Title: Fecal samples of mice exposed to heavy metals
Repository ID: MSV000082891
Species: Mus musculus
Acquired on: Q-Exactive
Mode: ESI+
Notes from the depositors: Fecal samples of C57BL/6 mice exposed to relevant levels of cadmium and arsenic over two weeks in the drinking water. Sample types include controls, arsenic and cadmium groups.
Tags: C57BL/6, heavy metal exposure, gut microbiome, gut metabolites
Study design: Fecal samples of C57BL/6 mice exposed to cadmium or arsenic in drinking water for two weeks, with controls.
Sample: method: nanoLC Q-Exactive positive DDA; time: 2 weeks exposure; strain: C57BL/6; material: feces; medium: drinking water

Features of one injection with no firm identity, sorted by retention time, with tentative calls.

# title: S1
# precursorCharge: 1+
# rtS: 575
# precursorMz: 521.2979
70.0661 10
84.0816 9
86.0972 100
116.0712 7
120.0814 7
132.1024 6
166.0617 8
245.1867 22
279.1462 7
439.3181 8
Tentative composition C26H41N4O7+.
Peaks: 70.0661: C4H8N+; 84.0816: C5H10N+; 86.0972: C5H12N+; 116.0712: C5H10NO2+; 120.0814: C8H10N+; 132.1024: C6H14NO2+; 166.0617: C7H8N3O2+; 245.1867: C12H25N2O3+

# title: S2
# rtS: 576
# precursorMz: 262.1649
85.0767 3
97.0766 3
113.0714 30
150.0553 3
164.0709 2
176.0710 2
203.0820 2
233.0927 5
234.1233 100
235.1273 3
Tentative composition C12H24NO5+. This scan alone may not settle the call. Some main peaks are unassigned, so the spectrum may be mixed.

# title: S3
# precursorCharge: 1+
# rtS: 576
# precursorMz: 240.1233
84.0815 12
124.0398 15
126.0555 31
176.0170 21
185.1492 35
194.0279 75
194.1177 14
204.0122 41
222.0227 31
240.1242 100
Tentative composition C12H18NO4+. This scan alone may not settle the call. Some main peaks are unassigned, so the spectrum may be mixed.

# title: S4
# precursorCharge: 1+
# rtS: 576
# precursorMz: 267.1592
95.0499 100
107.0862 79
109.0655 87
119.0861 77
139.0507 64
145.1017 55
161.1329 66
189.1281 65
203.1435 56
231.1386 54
Neutral losses: 2 H2O to 231.1386, CH2O2 + H2O to 203.1435. Fragments with one fitting formula: 161.1329 C12H17+, 145.1017 C11H13+, 119.0861 C9H11+, 109.0655 C7H9O+, 107.0862 C8H11+, 95.0499 C6H7O+.

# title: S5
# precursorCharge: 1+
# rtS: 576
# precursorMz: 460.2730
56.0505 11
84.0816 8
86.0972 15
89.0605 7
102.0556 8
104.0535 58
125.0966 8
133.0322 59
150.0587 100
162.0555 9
Tentative composition C23H42NO6S+. Class: Carboxylic acids and derivatives.
Peaks: 56.0505: C3H6N+; 84.0816: C5H10N+; 86.0972: C5H12N+; 102.0556: C4H8NO2+; 104.0535: C4H10NS+; 125.0966: C8H13O+; 133.0322: C5H9O2S+; 150.0587: C5H12NO2S+; 162.0555: C9H8NO2+

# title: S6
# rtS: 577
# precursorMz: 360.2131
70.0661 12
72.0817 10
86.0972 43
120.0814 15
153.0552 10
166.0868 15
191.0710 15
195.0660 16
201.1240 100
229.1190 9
Tentatively Asp-Leu-Ile, CCC(C)C(NC(=O)C(CC(C)C)NC(=O)C(N)CC(=O)O)C(=O)O or a related isomer (C16H29N3O6, [M+H]+). Class: Polypeptides. This scan alone may not settle the call.
Peaks: 70.0661: C4H8N+; 72.0817: C4H10N+; 86.0972: C5H12N+; 120.0814: C8H10N+; 153.0552: C8H9O3+; 166.0868: C9H12NO2+ (C7H18N2O4 lost); 191.0710: C11H11O3+ (C5H19N3O3 lost); 195.0660: C10H11O4+ (C6H19N3O2 lost); 201.1240: C9H17N2O3+ (C7H13NO3 lost); 229.1190: C10H17N2O4+ (C6H13NO2 lost)
Candidates for C16H29N3O6 [M+H]+, with the chance of each: Asp-Ile-Ile, CCC(C)C(NC(=O)C(NC(=O)C(N)CC(=O)O)C(C)CC)C(=O)O, p=0.09; Asp-Leu-Ile, CCC(C)C(NC(=O)C(CC(C)C)NC(=O)C(N)CC(=O)O)C(=O)O, p=0.06; Asp-Leu-Leu, CC(C)CC(NC(=O)C(CC(C)C)NC(=O)C(N)CC(=O)O)C(=O)O, p=0.06; Asp-Ile-Leu, CCC(C)C(NC(=O)C(N)CC(=O)O)C(=O)NC(CC(C)C)C(=O)O, p=0.06; not listed, p=0.73

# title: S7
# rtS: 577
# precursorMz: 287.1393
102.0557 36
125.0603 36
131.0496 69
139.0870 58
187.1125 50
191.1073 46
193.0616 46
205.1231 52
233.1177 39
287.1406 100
Ion C16H19N2O3+, likely [M+H]+ of C16H18N2O3; structure open.
Peaks: 102.0557: C4H8NO2+ (C12H11NO lost); 125.0603: C7H9O2+ (C9H10N2O lost); 131.0496: C9H7O+ (C7H12N2O2 lost); 139.0870: C7H11N2O+ (C9H8O2 lost); 187.1125: C13H15O+ (C3H4N2O2 lost); 191.1073: C12H15O2+ (C4H4N2O lost); 193.0616: C9H9N2O3+ (C7H10 lost); 205.1231: C13H17O2+ (C3H2N2O lost); 233.1177: C14H17O3+ (C2H2N2 lost); 287.1406: C16H19N2O3+ precursor

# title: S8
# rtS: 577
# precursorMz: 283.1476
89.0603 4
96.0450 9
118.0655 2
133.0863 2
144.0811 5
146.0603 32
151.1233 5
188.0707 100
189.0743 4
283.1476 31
Formula candidates: C14H23N2O2S+ (56% of fragment height). Fragments with one fitting formula: 96.0450 C5H6NO+.

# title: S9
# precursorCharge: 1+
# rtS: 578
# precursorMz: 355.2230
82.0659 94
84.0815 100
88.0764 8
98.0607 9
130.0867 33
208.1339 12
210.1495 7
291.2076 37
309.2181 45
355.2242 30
The ion is C18H31N2O5+. This scan alone may not settle the call.
Peaks: 82.0659: C5H8N+; 84.0815: C5H10N+; 88.0764: C4H10NO+; 98.0607: C5H8NO+; 130.0867: C6H12NO2+; 208.1339: C12H18NO2+ (C6H13NO3 lost); 210.1495: C12H20NO2+ (C6H11NO3 lost); 291.2076: C17H27N2O2+ (CH2O2 + H2O lost); 309.2181: C17H29N2O3+ (CH2O2 lost); 355.2242: C18H31N2O5+ precursor

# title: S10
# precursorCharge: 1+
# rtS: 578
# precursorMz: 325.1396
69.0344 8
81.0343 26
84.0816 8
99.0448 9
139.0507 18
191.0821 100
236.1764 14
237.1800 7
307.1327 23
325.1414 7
[M+H]+ of C15H20N2O6, probably Quinoxalinedione + 2Methyl +, Cc1cc2[nH]c(=O)c(=O)n(CC(O)C(O)C(O)CO)c2cc1C.
Peaks: 69.0344: C4H5O+; 81.0343: C5H5O+; 84.0816: C5H10N+; 99.0448: C5H7O2+; 139.0507: C6H7N2O2+ (C9H14O4 lost); 191.0821: C10H11N2O2+ (*n1c(=O)c(=O)[nH]c2cc(C)c(C)cc21); 325.1414: C15H21N2O6+ precursor
Candidates for C15H20N2O6 [M+H]+, with the chance of each: Quinoxalinedione + 2Methyl +, Cc1cc2[nH]c(=O)c(=O)n(CC(O)C(O)C(O)CO)c2cc1C, p=0.80; not listed, p=0.20

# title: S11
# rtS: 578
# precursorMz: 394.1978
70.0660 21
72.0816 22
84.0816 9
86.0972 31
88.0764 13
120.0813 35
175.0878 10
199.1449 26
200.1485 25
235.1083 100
Tentatively Asp-Leu-Phe, CC(C)CC(NC(=O)C(N)CC(=O)O)C(=O)NC(Cc1ccccc1)C(=O)O or a related isomer (C19H27N3O6, [M+H]+). Class: Polypeptides.
Peaks: 70.0660: C4H8N+; 72.0816: C4H10N+; 84.0816: C5H10N+; 86.0972: C5H12N+; 88.0764: C4H10NO+; 120.0813: C8H10N+; 175.0878: C10H11N2O+; 199.1449: C10H19N2O2+ (C9H9NO4 lost); 235.1083: C12H15N2O3+ (C7H13NO3 lost)

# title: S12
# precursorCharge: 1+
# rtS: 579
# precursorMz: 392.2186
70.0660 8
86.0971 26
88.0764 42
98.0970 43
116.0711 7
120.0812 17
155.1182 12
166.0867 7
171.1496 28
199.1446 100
Tentative composition C20H30N3O5+.
Peaks: 70.0660: C4H8N+; 86.0971: C5H12N+; 88.0764: C4H10NO+; 98.0970: C6H12N+; 116.0711: C5H10NO2+; 120.0812: C8H10N+; 155.1182: C8H15N2O+; 166.0867: C9H12NO2+; 171.1496: C9H19N2O+; 199.1446: C10H19N2O2+ (C10H11NO3 lost)

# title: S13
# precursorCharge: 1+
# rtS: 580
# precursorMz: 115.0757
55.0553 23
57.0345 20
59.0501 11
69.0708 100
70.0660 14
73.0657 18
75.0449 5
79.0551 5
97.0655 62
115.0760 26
Neutral losses: H2O to 97.0655, C2H2O to 73.0657, CH2O2 to 69.0708, C2H4O2 to 55.0553. Fragments with one fitting formula: 97.0655 C6H9O+, 75.0449 C3H7O2+, 73.0657 C4H9O+, 70.0660 C4H8N+, 69.0708 C5H9+, 59.0501 C3H7O+, 57.0345 C3H5O+, 55.0553 C4H7+.

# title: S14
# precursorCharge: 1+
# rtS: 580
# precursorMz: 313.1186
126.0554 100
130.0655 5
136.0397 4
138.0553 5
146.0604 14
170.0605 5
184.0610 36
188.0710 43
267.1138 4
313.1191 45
[M+H]+ of C17H16N2O4; best candidate, uncertain: Calipyridone C, Cc1cc(O)cc(=O)n1C(Cc1c[nH]c2ccccc12)C(=O)O.
Peaks: 126.0554: C6H8NO2+ (C11H9NO2 lost); 130.0655: C9H8N+ (C8H9NO4 lost); 136.0397: C7H6NO2+ (C10H11NO2 lost); 138.0553: C7H8NO2+ (C10H9NO2 lost); 146.0604: C9H8NO+ (C8H9NO3 lost); 170.0605: C11H8NO+ (C6H9NO3 lost); 184.0610: C8H10NO4+ (C9H7N lost); 188.0710: C11H10NO2+ (C6H7NO2 lost); 313.1191: C17H17N2O4+ precursor
Candidates for C17H16N2O4 [M+H]+, with the chance of each: Calipyridone C, Cc1cc(O)cc(=O)n1C(Cc1c[nH]c2ccccc12)C(=O)O, p=0.52; not listed, p=0.48

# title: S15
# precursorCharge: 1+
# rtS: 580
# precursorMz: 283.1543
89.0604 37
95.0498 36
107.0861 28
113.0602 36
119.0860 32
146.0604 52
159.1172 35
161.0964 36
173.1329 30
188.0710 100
Ion C15H23O5+, likely [M+H]+ of C15H22O5; structure open.
Peaks: 89.0604: C4H9O2+ (C11H14O3 lost); 95.0498: C6H7O+ (C9H16O4 lost); 107.0861: C8H11+ (C7H12O5 lost); 113.0602: C6H9O2+ (C9H14O3 lost); 119.0860: C9H11+ (C6H12O5 lost); 159.1172: C12H15+ (C3H8O5 lost); 161.0964: C11H13O+ (C4H10O4 lost); 173.1329: C13H17+ (C2H6O5 lost)
Candidates for C15H22O5 [M+H]+, with the chance of each: artemisinin, CC1CCC2C(C)C(=O)OC3OC4(C)CCC1C32OO4, p=0.16; CC(C=CC1(O)C2(C)COC1(C)CC(O)C2)=CC(=O)O, p=0.08; not listed, p=0.76
